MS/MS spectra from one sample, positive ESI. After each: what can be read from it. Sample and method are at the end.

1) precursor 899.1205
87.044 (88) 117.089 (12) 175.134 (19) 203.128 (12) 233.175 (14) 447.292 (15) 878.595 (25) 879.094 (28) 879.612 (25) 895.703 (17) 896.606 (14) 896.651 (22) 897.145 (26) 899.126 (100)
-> Fragments with one fitting formula: 87.044 C4H7O2+. No formula scored well. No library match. Retention time: 9.5 min.

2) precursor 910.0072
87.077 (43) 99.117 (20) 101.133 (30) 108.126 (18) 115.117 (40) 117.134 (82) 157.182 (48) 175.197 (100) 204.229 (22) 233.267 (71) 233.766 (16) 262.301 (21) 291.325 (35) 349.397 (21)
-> Fragments with one fitting formula: 101.133 C7H17+, 99.117 C7H15+. No formula scored well. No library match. Retention time: 9.6 min.

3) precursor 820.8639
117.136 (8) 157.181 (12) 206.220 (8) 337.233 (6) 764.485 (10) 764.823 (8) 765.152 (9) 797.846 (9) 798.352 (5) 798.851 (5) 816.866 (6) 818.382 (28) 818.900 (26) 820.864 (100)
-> No formula scored well. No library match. Retention time: 9.6 min.

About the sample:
Organism: Homo sapiens
MS platform: maXis
Material: feces
Study: Danone fermentation study
